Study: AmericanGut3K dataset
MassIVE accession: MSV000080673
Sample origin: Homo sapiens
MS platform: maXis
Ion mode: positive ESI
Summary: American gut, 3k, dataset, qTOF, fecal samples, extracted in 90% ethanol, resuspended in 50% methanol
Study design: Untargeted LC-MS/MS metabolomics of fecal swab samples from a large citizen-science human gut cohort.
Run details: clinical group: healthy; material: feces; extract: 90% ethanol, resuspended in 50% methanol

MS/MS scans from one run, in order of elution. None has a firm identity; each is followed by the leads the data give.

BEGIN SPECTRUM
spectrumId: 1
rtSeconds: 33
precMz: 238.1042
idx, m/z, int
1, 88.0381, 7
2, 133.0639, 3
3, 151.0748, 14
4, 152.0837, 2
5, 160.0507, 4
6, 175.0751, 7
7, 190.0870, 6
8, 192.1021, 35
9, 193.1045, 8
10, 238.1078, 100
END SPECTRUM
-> Fragments with one fitting formula: 88.0381 C3H6NO2+.

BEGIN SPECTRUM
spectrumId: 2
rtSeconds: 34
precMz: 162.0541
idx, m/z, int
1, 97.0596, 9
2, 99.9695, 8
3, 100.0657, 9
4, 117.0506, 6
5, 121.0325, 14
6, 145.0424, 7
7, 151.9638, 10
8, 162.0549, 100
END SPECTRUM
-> Tentative composition C9H8NO2+. A better scan would help confirm this.

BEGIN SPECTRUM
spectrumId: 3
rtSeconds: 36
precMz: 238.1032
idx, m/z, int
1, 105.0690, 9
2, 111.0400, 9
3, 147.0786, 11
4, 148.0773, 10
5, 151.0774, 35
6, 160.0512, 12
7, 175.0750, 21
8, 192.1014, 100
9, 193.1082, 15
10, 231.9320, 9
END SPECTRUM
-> No confident match or formula.

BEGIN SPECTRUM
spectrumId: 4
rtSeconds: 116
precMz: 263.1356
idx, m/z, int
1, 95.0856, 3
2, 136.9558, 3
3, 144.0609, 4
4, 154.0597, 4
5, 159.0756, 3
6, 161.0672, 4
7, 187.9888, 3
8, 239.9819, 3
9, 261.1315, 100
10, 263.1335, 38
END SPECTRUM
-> Tentative composition C12H20N2NaO3+. This ion alone may not settle the call.

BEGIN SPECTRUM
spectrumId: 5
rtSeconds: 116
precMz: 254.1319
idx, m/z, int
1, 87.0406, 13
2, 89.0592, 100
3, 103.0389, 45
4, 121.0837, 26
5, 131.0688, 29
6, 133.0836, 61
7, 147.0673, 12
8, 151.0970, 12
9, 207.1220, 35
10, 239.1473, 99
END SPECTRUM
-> Unassigned.

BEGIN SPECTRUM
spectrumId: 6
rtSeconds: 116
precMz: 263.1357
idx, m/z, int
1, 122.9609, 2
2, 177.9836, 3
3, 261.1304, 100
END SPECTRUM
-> Tentative composition C12H20N2NaO3+. This ion alone may not settle the call.

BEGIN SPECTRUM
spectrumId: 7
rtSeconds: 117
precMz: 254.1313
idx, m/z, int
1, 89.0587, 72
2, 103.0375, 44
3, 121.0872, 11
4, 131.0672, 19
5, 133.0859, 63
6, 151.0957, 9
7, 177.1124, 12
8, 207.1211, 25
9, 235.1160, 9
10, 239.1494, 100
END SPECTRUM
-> No confident match or formula.

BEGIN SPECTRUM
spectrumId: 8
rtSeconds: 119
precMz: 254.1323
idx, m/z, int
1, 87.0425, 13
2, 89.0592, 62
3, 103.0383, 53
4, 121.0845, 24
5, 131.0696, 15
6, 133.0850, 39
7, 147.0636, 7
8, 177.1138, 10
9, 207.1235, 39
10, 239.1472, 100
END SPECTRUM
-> Fragments with one fitting formula: 103.0383 C4H7O3+, 89.0592 C4H9O2+.

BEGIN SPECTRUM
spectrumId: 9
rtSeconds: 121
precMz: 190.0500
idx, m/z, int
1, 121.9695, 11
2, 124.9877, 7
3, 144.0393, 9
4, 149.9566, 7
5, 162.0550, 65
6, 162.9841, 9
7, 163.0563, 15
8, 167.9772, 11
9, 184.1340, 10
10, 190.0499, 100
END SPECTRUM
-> Ion C10H8NO3+, likely [M+H]+ of C10H7NO3; structure open.

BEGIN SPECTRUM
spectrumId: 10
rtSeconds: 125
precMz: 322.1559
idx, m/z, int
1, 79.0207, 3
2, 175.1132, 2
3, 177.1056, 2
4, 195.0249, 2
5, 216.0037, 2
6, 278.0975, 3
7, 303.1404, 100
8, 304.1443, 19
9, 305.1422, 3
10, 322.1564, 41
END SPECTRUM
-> Tentative composition C19H20N3O2+. A better scan would help confirm this.

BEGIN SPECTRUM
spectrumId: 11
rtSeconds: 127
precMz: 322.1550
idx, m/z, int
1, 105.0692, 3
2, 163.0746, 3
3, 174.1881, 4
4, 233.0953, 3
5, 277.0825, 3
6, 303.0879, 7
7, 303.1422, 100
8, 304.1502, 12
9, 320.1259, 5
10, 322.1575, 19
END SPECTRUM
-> Tentative composition C19H20N3O2+. A better scan would help confirm this.

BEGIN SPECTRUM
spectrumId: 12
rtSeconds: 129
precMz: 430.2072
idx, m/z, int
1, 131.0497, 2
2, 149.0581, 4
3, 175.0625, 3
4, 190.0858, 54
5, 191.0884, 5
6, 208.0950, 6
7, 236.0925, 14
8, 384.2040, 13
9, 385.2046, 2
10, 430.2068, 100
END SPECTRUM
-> Not annotated.

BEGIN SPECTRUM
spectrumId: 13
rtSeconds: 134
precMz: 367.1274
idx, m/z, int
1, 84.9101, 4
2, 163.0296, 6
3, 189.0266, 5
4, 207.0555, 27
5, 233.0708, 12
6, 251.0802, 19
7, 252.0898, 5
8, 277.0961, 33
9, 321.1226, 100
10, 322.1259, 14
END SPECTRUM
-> Ion C20H19N2O5+, likely [M+H]+ of C20H18N2O5; structure open. A better scan would help confirm this. Confidence 0.74.
Assigned peaks: m/z 207.0555 C13H7N2O+; m/z 233.0708 C15H9N2O+; m/z 251.0802 C15H11N2O2+; m/z 277.0961 C17H13N2O2+; m/z 321.1226 C19H17N2O3+

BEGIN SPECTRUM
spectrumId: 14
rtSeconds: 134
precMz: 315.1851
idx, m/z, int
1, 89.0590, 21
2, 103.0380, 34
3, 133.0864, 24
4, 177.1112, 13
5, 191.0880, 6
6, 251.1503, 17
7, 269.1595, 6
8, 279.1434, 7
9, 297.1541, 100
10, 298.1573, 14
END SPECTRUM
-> Likely magnesium adduct ion: MgC15H31O3S+. Confidence 0.50.

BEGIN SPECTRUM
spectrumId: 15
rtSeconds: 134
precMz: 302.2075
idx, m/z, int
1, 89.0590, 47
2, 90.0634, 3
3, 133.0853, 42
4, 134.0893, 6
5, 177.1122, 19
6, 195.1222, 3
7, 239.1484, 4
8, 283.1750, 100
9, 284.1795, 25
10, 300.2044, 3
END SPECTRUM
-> Likely magnesium adduct ion: MgC16H31O2Na+. Confidence 0.53.

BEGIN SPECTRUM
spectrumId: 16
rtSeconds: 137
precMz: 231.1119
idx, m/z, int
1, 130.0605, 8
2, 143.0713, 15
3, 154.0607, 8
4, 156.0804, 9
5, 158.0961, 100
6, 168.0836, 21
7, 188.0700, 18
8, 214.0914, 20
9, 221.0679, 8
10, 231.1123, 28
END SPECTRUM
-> Likely Tetrahydroharman-3-carboxylic acid, CC1NC(C(=O)O)Cc2c1[nH]c1ccccc21 (C13H14N2O2, [M+H]+). Likely class: Harmala alkaloids. A better scan would help confirm this. Confidence 0.79.
Assigned peaks: m/z 156.0804 C11H10N+; m/z 158.0961 C11H12N+; m/z 188.0700 C11H10NO2+; m/z 231.1123 precursor
Structure candidates for C13H14N2O2 [M+H]+, most likely first: 79% Tetrahydroharman-3-carboxylic acid, CC1NC(C(=O)O)Cc2c1[nH]c1ccccc21; 21% not listed

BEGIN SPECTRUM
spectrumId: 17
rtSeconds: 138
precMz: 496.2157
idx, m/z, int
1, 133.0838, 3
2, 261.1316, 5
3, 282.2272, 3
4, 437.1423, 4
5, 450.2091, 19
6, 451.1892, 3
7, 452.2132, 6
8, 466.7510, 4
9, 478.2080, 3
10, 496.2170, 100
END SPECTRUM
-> Neutral losses: CH2O2 to 450.2091, C3H9N to 437.1423.

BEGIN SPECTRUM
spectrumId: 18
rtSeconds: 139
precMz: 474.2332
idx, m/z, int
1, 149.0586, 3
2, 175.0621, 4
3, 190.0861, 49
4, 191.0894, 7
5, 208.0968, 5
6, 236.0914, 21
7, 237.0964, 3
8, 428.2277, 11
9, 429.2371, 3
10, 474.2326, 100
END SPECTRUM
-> Ranked ion formulas (unconfirmed): C23H40NO5S2+ (score 0.21, explains 93%). Neutral losses: CH2O2 to 428.2277.

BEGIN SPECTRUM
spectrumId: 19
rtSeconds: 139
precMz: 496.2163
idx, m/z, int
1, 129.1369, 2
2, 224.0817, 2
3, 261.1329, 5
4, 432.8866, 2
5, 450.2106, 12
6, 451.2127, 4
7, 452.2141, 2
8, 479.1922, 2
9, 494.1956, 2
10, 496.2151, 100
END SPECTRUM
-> Neutral losses: CH2O2 to 450.2106.

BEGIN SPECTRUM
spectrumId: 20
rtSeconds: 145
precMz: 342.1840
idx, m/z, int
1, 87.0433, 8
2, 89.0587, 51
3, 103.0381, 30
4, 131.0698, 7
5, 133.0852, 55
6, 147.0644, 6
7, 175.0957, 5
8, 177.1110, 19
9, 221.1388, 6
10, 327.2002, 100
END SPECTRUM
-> Likely magnesium adduct ion: MgC18H28N3S+. Confidence 0.64.

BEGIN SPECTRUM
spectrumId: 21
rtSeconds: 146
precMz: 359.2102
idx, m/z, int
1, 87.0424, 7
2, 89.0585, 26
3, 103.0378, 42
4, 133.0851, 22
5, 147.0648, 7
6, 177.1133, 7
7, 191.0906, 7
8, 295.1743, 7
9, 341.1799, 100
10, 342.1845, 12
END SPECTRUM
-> Likely magnesium adduct ion: MgC17H35O4S+. Confidence 0.81.

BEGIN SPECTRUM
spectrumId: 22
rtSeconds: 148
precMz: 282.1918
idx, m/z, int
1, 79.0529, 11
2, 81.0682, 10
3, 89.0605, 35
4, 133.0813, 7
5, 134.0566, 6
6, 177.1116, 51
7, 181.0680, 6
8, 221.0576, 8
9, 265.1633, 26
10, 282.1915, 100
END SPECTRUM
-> Composition C12H28NO6+; not identified further. A better scan would help confirm this. Confidence 0.91.
Assigned peaks: m/z 89.0605 C4H9O2+; m/z 265.1633 C12H25O6+; m/z 282.1915 precursor

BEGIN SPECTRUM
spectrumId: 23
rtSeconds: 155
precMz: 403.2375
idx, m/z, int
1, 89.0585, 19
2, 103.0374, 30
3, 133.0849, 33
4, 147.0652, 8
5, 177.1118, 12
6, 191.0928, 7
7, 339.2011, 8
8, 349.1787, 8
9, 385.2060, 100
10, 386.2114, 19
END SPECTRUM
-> Likely magnesium adduct ion: MgC14H36N4O6Na+. Confidence 0.73.

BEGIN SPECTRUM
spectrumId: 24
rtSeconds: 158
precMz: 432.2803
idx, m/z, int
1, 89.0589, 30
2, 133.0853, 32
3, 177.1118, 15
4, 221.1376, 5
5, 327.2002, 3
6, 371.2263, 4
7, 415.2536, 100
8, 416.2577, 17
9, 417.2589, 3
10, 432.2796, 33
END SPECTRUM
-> Likely Nonaethylene glycol, OCCOCCOCCOCCOCCOCCOCCOCCOCCO (C18H38O10, [M+NH4]+). Likely class: Organooxygen compounds. Confidence 0.87.
Assigned peaks: m/z 89.0589 C4H9O2+ (*CCOCCO); m/z 133.0853 C6H13O3+ (*CCOCCOCCO); m/z 221.1376 C10H21O5+ (*CCOCCOCCOCCOCCO); m/z 415.2536 C18H39O10+; m/z 432.2796 precursor
Structure candidates for C18H38O10 [M+NH4]+, most likely first: 87% Nonaethylene glycol, OCCOCCOCCOCCOCCOCCOCCOCCOCCO; 13% not listed

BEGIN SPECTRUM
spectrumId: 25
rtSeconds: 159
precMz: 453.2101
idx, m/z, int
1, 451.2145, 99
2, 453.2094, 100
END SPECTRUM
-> Composition C18H38KO10+; not identified further. This ion alone may not settle the call.

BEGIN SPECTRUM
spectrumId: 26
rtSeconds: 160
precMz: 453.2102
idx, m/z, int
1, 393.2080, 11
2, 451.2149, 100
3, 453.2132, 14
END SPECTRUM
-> Composition C18H38KO10+; not identified further. This ion alone may not settle the call. Some main peaks are unassigned, so the spectrum may be mixed.

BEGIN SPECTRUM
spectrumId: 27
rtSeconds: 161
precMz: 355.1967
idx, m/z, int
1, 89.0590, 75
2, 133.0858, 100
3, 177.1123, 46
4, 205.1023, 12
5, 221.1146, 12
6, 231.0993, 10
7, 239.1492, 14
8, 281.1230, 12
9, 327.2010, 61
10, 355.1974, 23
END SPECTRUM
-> Ion C15H31O9+, likely [M+H]+ of C15H30O9; structure open. Confidence 0.75.
Assigned peaks: m/z 89.0590 C4H9O2+; m/z 133.0858 C6H13O3+; m/z 239.1492 C10H23O6+; m/z 281.1230 C11H21O8+; m/z 327.2010 C14H31O8+; m/z 355.1974 precursor
Structure candidates for C15H30O9 [M+H]+, most likely first: 19% O=COCCOCCOCCOCCOCCOCCOCCO (in silico); 81% not listed

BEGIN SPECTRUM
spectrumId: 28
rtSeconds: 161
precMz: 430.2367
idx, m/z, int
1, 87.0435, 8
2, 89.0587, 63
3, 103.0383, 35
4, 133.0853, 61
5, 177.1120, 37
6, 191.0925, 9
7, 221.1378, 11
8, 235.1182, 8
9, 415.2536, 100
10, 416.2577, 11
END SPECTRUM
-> Fragments with one fitting formula: 103.0383 C4H7O3+, 89.0587 C4H9O2+, 87.0435 C4H7O2+.

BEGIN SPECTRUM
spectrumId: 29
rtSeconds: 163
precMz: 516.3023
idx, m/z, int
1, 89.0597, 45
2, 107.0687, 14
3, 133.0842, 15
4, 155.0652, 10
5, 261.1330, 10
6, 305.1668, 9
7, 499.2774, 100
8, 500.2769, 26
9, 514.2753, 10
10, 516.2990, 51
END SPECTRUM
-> Tentative composition C22H46NO12+. A better scan would help confirm this.

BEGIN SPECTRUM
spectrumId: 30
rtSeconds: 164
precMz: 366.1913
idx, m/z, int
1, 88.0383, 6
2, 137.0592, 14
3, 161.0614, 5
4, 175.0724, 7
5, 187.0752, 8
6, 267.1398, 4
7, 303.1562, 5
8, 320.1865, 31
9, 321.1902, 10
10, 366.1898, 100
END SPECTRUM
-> Neutral losses: CH2O2 to 320.1865. Fragments with one fitting formula: 88.0383 C3H6NO2+.

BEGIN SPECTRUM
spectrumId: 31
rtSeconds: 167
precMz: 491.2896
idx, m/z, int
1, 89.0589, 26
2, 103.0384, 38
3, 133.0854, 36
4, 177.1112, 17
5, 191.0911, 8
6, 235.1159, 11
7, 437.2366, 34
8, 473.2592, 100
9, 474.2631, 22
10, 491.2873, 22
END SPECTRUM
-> Tentative composition C28H44O5P+. This spectrum alone may not be enough to confirm it.

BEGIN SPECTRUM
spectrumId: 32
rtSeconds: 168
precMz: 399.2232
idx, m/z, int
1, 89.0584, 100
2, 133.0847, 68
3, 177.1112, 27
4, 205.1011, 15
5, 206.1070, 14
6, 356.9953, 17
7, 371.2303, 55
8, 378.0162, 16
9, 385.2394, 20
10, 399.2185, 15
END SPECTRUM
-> Tentative composition C17H35O10+. A better scan would help confirm this.

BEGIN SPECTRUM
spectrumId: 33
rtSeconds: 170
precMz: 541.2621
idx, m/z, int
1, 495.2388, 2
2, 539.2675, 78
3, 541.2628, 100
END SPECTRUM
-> Composition C22H46KO12+; not identified further. This ion alone may not settle the call.

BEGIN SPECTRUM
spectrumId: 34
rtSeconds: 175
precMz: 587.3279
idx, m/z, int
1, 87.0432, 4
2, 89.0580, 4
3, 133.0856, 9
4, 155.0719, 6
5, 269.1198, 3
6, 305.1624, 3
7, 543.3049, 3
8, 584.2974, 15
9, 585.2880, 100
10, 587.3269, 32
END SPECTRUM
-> Tentative composition C26H51O14+. A better scan would help confirm this. Some main peaks are unassigned, so the spectrum may be mixed.
